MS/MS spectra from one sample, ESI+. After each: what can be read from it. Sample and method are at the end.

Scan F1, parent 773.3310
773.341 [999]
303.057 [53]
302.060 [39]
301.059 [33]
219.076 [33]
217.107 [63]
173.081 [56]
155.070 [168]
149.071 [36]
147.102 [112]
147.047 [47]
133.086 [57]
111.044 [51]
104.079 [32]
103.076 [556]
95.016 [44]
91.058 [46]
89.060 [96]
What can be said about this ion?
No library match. No formula scored well. Small ions: 89.060 C4H9O2+. Often a marker: 89.060 (polyethylene glycol unit); isomers are possible. Retention 460 s.

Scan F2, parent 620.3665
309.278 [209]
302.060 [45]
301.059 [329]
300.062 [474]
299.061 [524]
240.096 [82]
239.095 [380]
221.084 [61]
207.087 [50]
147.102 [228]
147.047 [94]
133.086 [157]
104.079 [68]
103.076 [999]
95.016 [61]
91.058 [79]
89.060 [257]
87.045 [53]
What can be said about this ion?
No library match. No formula scored well. Small ions: 89.060 C4H9O2+, 87.045 C4H7O2+. Often a marker: 89.060 (polyethylene glycol unit); isomers are possible. Retention 469 s.

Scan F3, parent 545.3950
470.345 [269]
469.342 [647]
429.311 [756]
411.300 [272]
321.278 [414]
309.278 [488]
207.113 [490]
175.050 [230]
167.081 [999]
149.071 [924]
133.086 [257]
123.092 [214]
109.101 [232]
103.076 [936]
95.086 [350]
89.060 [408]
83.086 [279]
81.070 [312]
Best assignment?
C32H53N2O5+; most likely C32H52N2O5 as [M+H]+. No structure assigned. Retention 478 s.
Assigned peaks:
m/z 81.070 C6H9+
m/z 83.086 C6H11+
m/z 95.086 C7H11+
m/z 103.076 C5H11O2+
m/z 109.101 C8H13+
m/z 123.092 C7H11N2+
m/z 149.071 C8H9N2O+
m/z 167.081 C8H11N2O2+
m/z 175.050 C9H7N2O2+
m/z 207.113 C11H15N2O2+
m/z 309.278 C20H37O2+
m/z 411.300 C26H39N2O2+
m/z 429.311 C26H41N2O3+
m/z 469.342 C29H45N2O3+

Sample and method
Source: Homo sapiens
Acquired on: Q Exactive
Preparation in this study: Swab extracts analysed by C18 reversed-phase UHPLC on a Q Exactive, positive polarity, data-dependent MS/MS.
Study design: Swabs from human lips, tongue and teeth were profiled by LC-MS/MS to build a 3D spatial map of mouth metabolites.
Method: C18 RP-UHPLC, Q Exactive, positive mode
Material: mouth swab
Title: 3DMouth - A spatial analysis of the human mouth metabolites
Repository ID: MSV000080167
